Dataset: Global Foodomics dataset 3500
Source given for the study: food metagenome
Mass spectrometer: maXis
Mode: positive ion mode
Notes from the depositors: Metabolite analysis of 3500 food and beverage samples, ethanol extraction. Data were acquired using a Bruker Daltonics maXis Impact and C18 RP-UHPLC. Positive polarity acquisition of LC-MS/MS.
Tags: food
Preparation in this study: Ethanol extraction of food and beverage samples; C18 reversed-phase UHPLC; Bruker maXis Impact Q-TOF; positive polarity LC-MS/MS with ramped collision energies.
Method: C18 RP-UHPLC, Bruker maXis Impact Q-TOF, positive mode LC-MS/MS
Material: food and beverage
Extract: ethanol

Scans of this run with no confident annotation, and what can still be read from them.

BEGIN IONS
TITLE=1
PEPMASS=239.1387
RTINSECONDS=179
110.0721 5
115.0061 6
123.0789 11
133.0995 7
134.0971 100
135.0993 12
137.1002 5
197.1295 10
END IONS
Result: Small ions: 134.0971 C9H12N+.

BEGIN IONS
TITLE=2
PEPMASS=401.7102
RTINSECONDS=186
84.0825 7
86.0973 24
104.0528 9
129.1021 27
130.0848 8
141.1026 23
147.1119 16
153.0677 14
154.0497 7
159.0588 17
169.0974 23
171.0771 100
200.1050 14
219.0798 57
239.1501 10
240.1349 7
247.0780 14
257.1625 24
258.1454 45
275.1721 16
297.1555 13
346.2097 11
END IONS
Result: Small ions: 171.0771 C7H11N2O3+, 141.1026 C7H13N2O+, 86.0973 C5H12N+.

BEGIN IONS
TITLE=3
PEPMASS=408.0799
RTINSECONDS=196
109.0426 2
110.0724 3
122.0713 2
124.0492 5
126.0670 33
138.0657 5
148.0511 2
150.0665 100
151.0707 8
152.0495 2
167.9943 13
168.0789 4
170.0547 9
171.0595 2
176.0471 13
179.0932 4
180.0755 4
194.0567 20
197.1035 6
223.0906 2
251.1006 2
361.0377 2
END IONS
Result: Small ions: 150.0665 C7H8N3O+, 126.0670 C5H8N3O+.

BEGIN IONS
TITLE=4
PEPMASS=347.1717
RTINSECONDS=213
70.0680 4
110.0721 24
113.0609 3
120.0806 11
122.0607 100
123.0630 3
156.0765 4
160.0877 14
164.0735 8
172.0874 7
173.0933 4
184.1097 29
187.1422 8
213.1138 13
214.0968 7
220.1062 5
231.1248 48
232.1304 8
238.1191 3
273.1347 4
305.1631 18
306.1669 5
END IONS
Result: Precursor loses C2H2O to 305.1631. Small ions: 172.0874 C10H10N3+, 160.0877 C9H10N3+, 122.0607 C7H8NO+, 110.0721 C5H8N3+. Candidate ion formulas, none certain: C17H23N4O4+ (69% of fragment height).

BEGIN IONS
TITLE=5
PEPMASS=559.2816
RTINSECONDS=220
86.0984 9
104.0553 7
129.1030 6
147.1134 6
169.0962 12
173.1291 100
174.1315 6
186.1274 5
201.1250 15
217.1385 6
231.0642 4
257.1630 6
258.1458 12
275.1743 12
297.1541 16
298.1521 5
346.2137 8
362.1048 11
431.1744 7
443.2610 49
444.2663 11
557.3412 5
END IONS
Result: Small ions: 173.1291 C8H17N2O2+, 147.1134 C6H15N2O2+, 129.1030 C6H13N2O+.

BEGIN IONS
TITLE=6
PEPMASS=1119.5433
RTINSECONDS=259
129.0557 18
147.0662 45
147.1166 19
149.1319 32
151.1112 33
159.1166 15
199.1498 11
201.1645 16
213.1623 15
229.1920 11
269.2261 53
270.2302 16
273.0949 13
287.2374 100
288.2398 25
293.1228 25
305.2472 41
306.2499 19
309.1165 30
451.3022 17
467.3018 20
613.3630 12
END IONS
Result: Small ions: 147.0662 C6H11O4+, 129.0557 C6H9O3+.

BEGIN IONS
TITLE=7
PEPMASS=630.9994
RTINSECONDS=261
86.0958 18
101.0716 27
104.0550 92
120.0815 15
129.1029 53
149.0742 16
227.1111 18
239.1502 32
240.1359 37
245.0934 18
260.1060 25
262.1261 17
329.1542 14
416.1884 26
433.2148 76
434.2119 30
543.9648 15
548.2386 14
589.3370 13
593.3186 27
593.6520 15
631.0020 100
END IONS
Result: Small ions: 129.1029 C6H13N2O+, 120.0815 C8H10N+, 101.0716 C4H9N2O+.

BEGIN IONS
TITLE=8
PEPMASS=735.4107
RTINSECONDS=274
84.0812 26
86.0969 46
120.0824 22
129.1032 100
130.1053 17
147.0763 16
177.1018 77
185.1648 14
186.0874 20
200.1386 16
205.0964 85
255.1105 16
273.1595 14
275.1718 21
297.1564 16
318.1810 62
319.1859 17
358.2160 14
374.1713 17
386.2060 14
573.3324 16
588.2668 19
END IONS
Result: Small ions: 129.1032 C6H13N2O+, 86.0969 C5H12N+, 84.0812 C5H10N+.

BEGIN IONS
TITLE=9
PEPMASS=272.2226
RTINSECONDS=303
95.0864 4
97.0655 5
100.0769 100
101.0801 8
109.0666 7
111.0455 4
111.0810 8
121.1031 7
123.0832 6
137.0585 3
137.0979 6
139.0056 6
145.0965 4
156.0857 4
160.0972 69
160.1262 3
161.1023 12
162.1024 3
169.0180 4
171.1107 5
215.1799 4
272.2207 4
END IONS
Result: Small ions: 111.0810 C7H11O+, 97.0655 C6H9O+.

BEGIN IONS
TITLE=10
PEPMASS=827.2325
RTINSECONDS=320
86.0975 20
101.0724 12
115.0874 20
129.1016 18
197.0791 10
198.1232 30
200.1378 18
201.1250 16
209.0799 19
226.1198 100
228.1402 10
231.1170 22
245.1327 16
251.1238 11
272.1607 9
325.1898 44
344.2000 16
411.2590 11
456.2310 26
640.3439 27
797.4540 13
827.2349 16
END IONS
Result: Small ions: 115.0874 C5H11N2O+.

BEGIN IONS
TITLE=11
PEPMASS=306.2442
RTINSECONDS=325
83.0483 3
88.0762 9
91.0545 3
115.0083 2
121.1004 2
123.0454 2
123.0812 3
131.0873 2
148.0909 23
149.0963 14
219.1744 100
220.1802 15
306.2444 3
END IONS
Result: Ion formula C19H32NO2+; adduct and structure open.

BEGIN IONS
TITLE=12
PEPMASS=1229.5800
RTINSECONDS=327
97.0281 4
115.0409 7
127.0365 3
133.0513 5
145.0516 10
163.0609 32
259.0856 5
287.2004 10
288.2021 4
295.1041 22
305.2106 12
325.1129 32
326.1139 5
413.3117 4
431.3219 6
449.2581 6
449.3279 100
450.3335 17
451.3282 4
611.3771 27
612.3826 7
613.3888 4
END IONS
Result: Small ions: 163.0609 C6H11O5+, 145.0516 C7H5N4+, 133.0513 C6H5N4+. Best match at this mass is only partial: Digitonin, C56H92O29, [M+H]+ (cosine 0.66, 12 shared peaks).

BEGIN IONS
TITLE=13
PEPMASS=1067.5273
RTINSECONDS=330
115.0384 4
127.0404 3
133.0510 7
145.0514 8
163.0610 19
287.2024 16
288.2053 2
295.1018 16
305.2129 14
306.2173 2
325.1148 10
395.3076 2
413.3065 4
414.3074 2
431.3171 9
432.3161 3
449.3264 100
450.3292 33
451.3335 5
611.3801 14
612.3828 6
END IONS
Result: Ion formula C50H83O24+; adduct and structure open.

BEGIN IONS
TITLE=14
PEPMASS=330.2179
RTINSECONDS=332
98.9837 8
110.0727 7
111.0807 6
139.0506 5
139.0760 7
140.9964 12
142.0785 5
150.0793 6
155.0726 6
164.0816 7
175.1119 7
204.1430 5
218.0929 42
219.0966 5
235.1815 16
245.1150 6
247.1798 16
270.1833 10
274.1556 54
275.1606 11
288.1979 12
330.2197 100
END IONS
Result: Precursor loses C4H8 to 274.1556. Small ions: 139.0506 C6H7N2O2+, 111.0807 C7H11O+. Candidate ion formulas, none certain: C19H28N3O2+ (59% of fragment height).

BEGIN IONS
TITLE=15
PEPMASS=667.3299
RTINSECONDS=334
85.0291 11 C4H5O2+
113.0600 5 C6H9O2+
127.0402 6 C6H7O3+
131.0732 6
137.0596 6 C8H9O2+
145.0507 21 C6H9O4+
163.0624 12
165.0916 5 C10H13O2+
181.0863 9 C10H13O3+
223.0951 6 C10H16NaO4+
233.1148 5
253.1052 5 C11H18NaO5+
255.1239 5 C13H19O5+
323.1510 7 C17H23O6+
325.1207 6
363.0919 63 C12H20NaO11+
364.0924 7
365.1076 100 C12H22NaO11+
366.1101 10
552.2289 5
665.3275 9
667.3312 59
END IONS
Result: C32H52NaO13+; most likely C32H52O13 as [M+Na]+. No structure assigned. A better scan would help confirm this. (p = 0.89)
